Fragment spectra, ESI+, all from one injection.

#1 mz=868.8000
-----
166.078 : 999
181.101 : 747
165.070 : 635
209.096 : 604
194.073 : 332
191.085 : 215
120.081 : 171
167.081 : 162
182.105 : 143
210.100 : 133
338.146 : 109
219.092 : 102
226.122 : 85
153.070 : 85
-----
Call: By mass alone: 120.081 C8H10N+. Commonly read as 120.081 (phenylalanine immonium), though other structures fit. No confident formula. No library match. It comes off at 11.6 min.

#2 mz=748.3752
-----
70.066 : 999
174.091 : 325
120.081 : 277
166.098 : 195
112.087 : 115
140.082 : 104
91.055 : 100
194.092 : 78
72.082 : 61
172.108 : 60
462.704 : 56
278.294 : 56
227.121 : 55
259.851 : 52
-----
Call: By mass alone: 172.108 C7H14N3O2+, 166.098 C8H12N3O+, 140.082 C6H10N3O+, 120.081 C8H10N+, 112.087 C5H10N3+, 91.055 C7H7+, 72.082 C4H10N+, 70.066 C4H8N+. Commonly read as 120.081 (phenylalanine immonium), 70.066 (proline immonium), though other structures fit. No confident formula. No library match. It comes off at 11.4 min.

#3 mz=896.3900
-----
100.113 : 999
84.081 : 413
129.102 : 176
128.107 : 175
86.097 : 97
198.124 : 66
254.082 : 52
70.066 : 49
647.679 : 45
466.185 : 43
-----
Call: By mass alone: 100.113 C6H14N+, 86.097 C5H12N+, 84.081 C5H10N+. Commonly read as 84.081 (lysine or pipecolate immonium), though other structures fit. No confident formula. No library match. It comes off at 11.3 min.

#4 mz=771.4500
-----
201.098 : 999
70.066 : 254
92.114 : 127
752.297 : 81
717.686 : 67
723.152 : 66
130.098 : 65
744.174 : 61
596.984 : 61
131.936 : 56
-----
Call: By mass alone: 130.098 C5H12N3O+, 70.066 C4H8N+. Commonly read as 70.066 (proline immonium), though other structures fit. No confident formula. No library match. It comes off at 11.4 min.

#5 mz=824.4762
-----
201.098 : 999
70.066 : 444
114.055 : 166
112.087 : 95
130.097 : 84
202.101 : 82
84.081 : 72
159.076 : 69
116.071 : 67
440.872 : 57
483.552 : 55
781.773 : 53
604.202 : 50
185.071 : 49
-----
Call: By mass alone: 130.097 C5H12N3O+, 116.071 C5H10NO2+, 114.055 C5H8NO2+, 112.087 C5H10N3+, 84.081 C5H10N+, 70.066 C4H8N+. Commonly read as 70.066 (proline immonium), though other structures fit. No confident formula. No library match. It comes off at 11.5 min.

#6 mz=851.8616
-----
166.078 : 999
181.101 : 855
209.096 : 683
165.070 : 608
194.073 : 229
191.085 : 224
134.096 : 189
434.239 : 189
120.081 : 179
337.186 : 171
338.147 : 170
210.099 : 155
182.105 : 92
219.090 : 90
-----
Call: By mass alone: 134.096 C9H12N+, 120.081 C8H10N+. Commonly read as 120.081 (phenylalanine immonium), though other structures fit. No confident formula. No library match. It comes off at 11.5 min.

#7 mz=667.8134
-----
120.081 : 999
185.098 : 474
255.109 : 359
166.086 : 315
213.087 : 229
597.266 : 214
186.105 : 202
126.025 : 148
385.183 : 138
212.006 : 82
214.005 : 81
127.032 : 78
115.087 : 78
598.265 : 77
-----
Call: By mass alone: 120.081 C8H10N+, 115.087 C5H11N2O+. Commonly read as 120.081 (phenylalanine immonium), though other structures fit. No confident formula. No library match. It comes off at 10.0 min.

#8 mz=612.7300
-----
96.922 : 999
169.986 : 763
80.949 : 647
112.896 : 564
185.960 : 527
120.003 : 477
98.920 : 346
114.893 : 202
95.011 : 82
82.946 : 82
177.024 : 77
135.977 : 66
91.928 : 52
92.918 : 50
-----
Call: Likely inorganic or metal-containing ion. It comes off at 3.0 min.

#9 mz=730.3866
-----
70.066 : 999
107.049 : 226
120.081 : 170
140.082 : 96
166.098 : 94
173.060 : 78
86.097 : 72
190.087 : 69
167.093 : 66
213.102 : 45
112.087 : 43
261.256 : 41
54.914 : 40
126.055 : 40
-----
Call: By mass alone: 166.098 C8H12N3O+, 120.081 C8H10N+, 107.049 C7H7O+, 86.097 C5H12N+, 70.066 C4H8N+. Commonly read as 120.081 (phenylalanine immonium), 70.066 (proline immonium), though other structures fit. No confident formula. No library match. It comes off at 10.1 min.

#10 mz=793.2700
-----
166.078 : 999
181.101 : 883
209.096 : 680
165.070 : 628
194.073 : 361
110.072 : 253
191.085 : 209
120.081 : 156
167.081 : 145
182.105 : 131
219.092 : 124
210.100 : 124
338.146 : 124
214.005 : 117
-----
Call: By mass alone: 120.081 C8H10N+, 110.072 C5H8N3+. Commonly read as 120.081 (phenylalanine immonium), 110.072 (histidine immonium), though other structures fit. No confident formula. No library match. It comes off at 11.7 min.

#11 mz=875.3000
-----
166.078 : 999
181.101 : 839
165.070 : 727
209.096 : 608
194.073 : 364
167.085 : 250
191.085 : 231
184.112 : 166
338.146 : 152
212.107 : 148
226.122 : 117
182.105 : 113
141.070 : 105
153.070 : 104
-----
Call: By mass alone: 141.070 C11H9+. No confident formula. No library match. It comes off at 11.6 min.

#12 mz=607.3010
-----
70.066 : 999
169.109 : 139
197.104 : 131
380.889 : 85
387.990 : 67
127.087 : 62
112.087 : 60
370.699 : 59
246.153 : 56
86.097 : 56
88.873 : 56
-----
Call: By mass alone: 169.109 C7H13N4O+, 112.087 C5H10N3+, 86.097 C5H12N+, 70.066 C4H8N+. Commonly read as 70.066 (proline immonium), though other structures fit. No confident formula. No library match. It comes off at 9.4 min.

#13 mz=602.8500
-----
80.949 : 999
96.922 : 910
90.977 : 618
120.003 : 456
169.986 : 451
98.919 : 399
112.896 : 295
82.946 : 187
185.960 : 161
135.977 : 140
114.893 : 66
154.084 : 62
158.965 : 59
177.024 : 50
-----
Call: Likely inorganic or metal-containing ion. It comes off at 3.0 min.

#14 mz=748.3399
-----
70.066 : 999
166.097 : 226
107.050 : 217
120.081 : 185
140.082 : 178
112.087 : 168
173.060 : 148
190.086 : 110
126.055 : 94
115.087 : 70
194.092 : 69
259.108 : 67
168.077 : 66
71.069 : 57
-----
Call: By mass alone: 168.077 C7H10N3O2+, 166.097 C8H12N3O+, 120.081 C8H10N+, 115.087 C5H11N2O+, 112.087 C5H10N3+, 107.050 C7H7O+, 70.066 C4H8N+. Commonly read as 120.081 (phenylalanine immonium), 70.066 (proline immonium), though other structures fit. No confident formula. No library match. It comes off at 9.9 min.

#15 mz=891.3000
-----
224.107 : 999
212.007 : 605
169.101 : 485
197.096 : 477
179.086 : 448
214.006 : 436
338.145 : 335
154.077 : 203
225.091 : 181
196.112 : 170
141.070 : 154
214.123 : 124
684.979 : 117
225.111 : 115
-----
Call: By mass alone: 169.101 C13H13+, 141.070 C11H9+. No confident formula. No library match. It comes off at 11.5 min.

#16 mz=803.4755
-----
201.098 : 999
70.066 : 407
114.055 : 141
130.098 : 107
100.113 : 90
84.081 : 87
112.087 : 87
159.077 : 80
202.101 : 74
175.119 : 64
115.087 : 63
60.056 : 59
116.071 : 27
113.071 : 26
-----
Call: By mass alone: 159.077 C6H11N2O3+, 130.098 C5H12N3O+, 115.087 C5H11N2O+, 114.055 C5H8NO2+, 112.087 C5H10N3+, 100.113 C6H14N+, 84.081 C5H10N+, 70.066 C4H8N+. Commonly read as 70.066 (proline immonium), though other structures fit. No confident formula. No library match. It comes off at 11.0 min.

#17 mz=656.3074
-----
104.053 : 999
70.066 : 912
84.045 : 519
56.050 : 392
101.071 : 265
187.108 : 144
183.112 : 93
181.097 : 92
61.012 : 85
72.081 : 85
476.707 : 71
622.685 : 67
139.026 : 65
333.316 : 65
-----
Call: By mass alone: 101.071 C4H9N2O+, 84.045 C4H6NO+, 72.081 C4H10N+, 70.066 C4H8N+. Commonly read as 84.045 (glutamate or glutamine fragment), 70.066 (proline immonium), though other structures fit. No confident formula. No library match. It comes off at 9.6 min.

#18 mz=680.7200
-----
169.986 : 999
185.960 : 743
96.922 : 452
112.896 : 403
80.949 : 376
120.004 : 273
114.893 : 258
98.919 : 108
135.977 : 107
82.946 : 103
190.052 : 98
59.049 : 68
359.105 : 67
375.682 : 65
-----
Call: Likely inorganic or metal-containing ion. It comes off at 3.0 min.

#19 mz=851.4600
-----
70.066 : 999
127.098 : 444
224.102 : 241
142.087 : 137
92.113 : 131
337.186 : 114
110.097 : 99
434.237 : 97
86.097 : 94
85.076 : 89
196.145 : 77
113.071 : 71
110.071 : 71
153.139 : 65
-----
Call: By mass alone: 153.139 C9H17N2+, 142.087 C7H12NO2+, 127.098 C5H11N4+, 113.071 C5H9N2O+, 110.097 C7H12N+, 110.071 C5H8N3+, 86.097 C5H12N+, 85.076 C4H9N2+, 70.066 C4H8N+. Commonly read as 70.066 (proline immonium), though other structures fit. No confident formula. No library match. It comes off at 11.3 min.

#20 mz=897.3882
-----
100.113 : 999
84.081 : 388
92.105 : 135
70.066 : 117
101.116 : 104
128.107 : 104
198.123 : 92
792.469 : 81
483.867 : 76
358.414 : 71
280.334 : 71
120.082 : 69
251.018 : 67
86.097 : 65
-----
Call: By mass alone: 120.082 C8H10N+, 100.113 C6H14N+, 86.097 C5H12N+, 84.081 C5H10N+, 70.066 C4H8N+. Commonly read as 84.081 (lysine or pipecolate immonium), though other structures fit. No confident formula. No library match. It comes off at 11.3 min.

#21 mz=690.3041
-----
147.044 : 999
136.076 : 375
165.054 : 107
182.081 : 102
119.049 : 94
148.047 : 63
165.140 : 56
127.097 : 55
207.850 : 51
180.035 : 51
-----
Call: By mass alone: 165.140 C10H17N2+. Tentative formulas, best first: C32H42F2N7O8+, score 0.82. The first would be C32H41F2N7O8 as [M+H]+. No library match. It comes off at 10.6 min.

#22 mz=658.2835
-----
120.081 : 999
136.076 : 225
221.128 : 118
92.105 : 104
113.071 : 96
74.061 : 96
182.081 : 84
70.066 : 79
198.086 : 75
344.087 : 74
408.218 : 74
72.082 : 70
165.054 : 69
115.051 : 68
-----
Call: By mass alone: 120.081 C8H10N+, 115.051 C4H7N2O2+, 113.071 C5H9N2O+, 74.061 C3H8NO+, 70.066 C4H8N+. Commonly read as 120.081 (phenylalanine immonium), though other structures fit. No confident formula. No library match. It comes off at 9.4 min.

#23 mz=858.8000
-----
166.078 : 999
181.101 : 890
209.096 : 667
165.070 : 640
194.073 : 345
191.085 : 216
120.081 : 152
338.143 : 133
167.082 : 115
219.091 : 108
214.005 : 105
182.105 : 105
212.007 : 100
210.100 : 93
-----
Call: By mass alone: 120.081 C8H10N+. Commonly read as 120.081 (phenylalanine immonium), though other structures fit. No confident formula. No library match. It comes off at 11.6 min.

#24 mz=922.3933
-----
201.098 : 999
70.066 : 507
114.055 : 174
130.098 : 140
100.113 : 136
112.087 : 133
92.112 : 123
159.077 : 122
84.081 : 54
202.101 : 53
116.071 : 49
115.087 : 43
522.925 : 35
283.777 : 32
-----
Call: By mass alone: 159.077 C6H11N2O3+, 130.098 C5H12N3O+, 114.055 C5H8NO2+, 112.087 C5H10N3+, 100.113 C6H14N+, 84.081 C5H10N+, 70.066 C4H8N+. Commonly read as 70.066 (proline immonium), though other structures fit. No confident formula. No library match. It comes off at 11.3 min.

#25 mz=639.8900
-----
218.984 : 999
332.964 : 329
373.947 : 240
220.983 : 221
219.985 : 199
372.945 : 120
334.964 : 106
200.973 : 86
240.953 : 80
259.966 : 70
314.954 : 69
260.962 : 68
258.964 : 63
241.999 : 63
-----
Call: Likely inorganic or metal-containing ion. It comes off at 2.7 min.

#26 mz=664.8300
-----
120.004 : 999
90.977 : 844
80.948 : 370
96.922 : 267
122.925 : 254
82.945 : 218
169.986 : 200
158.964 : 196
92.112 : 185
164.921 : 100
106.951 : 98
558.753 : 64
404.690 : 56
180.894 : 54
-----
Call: Likely inorganic or metal-containing ion. It comes off at 3.0 min.

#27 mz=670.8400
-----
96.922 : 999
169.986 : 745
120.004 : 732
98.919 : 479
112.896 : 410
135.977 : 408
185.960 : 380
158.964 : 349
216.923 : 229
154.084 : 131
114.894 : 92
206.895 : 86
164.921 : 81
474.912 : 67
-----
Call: Likely inorganic or metal-containing ion. It comes off at 3.0 min.

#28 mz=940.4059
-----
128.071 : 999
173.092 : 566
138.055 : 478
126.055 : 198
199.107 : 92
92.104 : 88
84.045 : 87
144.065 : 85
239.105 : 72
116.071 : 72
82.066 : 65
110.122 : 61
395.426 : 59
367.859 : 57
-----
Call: By mass alone: 173.092 C7H13N2O3+, 116.071 C5H10NO2+, 84.045 C4H6NO+, 82.066 C5H8N+. No confident formula. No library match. It comes off at 3.3 min.

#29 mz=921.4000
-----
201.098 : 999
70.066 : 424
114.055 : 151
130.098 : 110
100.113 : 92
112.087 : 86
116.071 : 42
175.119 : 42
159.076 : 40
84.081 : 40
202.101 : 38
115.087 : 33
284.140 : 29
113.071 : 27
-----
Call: By mass alone: 130.098 C5H12N3O+, 114.055 C5H8NO2+, 112.087 C5H10N3+, 100.113 C6H14N+, 70.066 C4H8N+. Commonly read as 70.066 (proline immonium), though other structures fit. No confident formula. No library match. It comes off at 11.3 min.

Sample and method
Organism or sample type: Theonella swinhoei
MS platform: Q Exactive
Preparation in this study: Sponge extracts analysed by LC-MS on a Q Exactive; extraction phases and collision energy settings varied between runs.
Sample: material: sponge tissue
Study: Theonella swinhoei (white chemotype)
MassIVE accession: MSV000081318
